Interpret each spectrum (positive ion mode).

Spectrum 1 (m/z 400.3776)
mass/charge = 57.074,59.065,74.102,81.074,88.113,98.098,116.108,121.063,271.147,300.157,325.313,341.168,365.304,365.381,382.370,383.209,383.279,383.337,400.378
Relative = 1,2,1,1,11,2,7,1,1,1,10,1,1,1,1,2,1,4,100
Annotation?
Likely formula C24H49NO3 ([M+H]+, ion C24H50NO3+). RT 4.2 min.

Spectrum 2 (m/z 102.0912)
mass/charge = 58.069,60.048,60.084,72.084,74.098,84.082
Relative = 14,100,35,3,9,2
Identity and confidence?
Tentative composition C5H12NO+. Much of the strong signal is not assigned to this ion. RT 3.9 min.

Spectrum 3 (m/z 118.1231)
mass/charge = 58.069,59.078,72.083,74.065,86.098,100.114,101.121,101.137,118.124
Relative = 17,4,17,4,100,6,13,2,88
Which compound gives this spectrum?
Tentative composition C6H16NO+. This ion alone may not settle the call. RT 3.9 min.

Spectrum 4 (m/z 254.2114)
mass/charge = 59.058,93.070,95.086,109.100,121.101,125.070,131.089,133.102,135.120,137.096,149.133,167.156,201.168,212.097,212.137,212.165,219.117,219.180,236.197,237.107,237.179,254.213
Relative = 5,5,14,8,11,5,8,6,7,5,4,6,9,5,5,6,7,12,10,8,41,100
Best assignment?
Composition C15H28NO2+; not identified further. RT 3.8 min.

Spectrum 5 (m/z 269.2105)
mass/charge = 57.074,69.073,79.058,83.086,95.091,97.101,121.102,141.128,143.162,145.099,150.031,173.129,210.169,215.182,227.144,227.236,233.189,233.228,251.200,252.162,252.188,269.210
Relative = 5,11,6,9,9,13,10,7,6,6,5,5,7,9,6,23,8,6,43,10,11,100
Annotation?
Composition C16H29O3+; not identified further. RT 3.9 min.

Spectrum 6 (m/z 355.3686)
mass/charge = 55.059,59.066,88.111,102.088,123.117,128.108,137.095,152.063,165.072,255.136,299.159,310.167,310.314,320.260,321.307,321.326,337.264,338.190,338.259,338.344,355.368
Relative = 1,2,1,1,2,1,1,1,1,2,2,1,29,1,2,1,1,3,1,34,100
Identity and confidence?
Tentative composition C22H47N2O+. This scan alone may not settle the call. RT 3.5 min.

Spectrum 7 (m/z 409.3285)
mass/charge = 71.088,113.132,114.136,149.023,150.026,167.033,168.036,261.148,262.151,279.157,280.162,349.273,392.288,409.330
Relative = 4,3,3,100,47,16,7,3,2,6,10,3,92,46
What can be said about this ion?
Composition C23H46NaO4+; not identified further. This ion alone may not settle the call. RT 4.0 min.

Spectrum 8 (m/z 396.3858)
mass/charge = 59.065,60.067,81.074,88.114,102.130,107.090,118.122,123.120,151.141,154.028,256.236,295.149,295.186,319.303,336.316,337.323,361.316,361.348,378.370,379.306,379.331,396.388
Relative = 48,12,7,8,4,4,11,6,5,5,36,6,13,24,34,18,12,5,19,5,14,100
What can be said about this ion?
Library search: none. No formula scored well. Low-mass fragments fit 118.122 C6H16NO+. RT 3.8 min.

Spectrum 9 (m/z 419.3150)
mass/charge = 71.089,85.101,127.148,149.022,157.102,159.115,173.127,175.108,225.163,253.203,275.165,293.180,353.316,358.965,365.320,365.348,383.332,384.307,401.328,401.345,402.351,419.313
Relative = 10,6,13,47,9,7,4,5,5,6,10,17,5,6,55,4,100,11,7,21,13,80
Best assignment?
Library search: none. No formula scored well. Low-mass fragments fit 157.102 C12H13+, 127.148 C9H19+, 85.101 C6H13+. RT 3.9 min.

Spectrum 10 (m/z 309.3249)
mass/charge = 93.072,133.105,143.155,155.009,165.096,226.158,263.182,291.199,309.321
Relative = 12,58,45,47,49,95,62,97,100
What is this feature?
Tentative composition C20H41N2+. This ion alone may not settle the call. RT 3.5 min.

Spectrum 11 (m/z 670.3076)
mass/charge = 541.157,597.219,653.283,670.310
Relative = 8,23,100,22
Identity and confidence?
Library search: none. Ranked ion formulas (unconfirmed): C36H43F3N3O6+, score 0.11. Losses from the precursor: NH3 to 653.283. RT 3.6 min.

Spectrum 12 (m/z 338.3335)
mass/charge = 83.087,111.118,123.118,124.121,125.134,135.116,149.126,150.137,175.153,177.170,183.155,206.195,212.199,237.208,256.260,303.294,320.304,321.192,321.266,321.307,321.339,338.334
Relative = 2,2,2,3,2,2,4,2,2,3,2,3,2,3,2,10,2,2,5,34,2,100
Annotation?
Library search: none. No formula scored well. Losses from the precursor: NH3 to 321.307. Low-mass fragments fit 135.116 C10H15+. RT 3.8 min.

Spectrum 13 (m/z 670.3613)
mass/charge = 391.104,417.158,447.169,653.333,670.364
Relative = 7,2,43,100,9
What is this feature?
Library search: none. Ranked ion formulas (unconfirmed): C34H56NO10S+, score 0.18. RT 4.2 min.

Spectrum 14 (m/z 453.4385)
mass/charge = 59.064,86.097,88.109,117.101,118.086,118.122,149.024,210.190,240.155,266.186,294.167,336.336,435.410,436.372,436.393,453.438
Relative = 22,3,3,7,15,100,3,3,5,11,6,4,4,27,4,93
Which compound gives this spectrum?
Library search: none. Ranked ion formulas (unconfirmed): C28H57N2O2+, score 0.11. Low-mass fragments fit 118.122 C6H16NO+, 118.086 C5H12NO2+. RT 3.8 min.

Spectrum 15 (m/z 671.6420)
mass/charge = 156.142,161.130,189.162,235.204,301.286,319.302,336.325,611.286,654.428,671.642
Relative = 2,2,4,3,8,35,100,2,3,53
ann = -,-,-,-,C17H37N2O2+,-,C22H42NO+,-,-,precursor
Best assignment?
A weak lead: FA 22:2 amide, C22H41NO, [2M+H]+. This ion alone may not settle the call. RT 3.8 min.

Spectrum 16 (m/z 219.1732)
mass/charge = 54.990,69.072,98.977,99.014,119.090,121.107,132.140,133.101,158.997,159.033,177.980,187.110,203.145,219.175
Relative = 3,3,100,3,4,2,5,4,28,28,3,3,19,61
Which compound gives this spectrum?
Tentative composition C15H23O+. This spectrum alone may not be enough to confirm it. Much of the strong signal is not assigned to this ion. RT 4.1 min.

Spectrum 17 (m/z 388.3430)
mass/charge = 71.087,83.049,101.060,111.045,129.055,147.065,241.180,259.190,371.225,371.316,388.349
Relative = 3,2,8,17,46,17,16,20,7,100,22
ann = -,-,C5H9O2+,C6H7O2+,C6H9O3+,C6H11O4+,-,C14H27O4+,-,C22H43O4+ loss of NH3,-
What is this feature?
[M+NH4]+ of C22H42O4, probably Di(2-ethylhexyl) adipate, CCCCC(CC)COC(=O)CCCCC(=O)OCC(CC)CCCC. Class: Fatty Acyls. RT 4.1 min.
Candidates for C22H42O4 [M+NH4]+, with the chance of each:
- 85% Di(2-ethylhexyl) adipate, CCCCC(CC)COC(=O)CCCCC(=O)OCC(CC)CCCC
- 7% Dioctyl adipate, CCCCCCCCOC(=O)CCCCC(=O)OCCCCCCCC
- 8% other

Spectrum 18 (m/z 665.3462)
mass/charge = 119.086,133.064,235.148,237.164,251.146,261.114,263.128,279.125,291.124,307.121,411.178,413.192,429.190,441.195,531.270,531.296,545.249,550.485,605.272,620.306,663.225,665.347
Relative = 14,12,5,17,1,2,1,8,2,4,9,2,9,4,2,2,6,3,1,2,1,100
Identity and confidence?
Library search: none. No formula scored well. Low-mass fragments fit 119.086 C9H11+. RT 4.2 min.

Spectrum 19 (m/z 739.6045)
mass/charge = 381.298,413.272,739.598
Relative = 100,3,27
ann = C21H42NaO4+,-,precursor
Identity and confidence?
Tentative composition C42H84NaO8+. RT 3.7 min.

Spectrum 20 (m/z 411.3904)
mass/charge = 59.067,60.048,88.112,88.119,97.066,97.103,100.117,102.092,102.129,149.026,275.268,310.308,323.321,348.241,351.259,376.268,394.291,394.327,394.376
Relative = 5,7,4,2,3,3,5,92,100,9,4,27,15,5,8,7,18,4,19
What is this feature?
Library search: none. No formula scored well. Low-mass fragments fit 102.129 C6H16N+, 102.092 C5H12NO+. RT 3.5 min.

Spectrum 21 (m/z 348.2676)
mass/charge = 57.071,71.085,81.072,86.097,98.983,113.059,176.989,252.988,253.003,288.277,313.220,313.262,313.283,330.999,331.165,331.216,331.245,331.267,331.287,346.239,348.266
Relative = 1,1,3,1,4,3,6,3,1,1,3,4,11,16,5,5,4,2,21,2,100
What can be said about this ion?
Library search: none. No formula scored well. Low-mass fragments fit 86.097 C5H12N+, 71.085 C5H11+. RT 3.5 min.

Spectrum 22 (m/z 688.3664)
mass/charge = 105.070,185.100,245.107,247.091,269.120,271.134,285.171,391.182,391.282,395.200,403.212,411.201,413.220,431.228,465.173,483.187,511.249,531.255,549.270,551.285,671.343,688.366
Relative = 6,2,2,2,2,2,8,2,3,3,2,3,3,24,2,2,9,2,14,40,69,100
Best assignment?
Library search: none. No formula scored well. Losses from the precursor: NH3 to 671.343. Low-mass fragments fit 105.070 C8H9+. RT 3.5 min.

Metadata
Run type: pooled QC
Dataset: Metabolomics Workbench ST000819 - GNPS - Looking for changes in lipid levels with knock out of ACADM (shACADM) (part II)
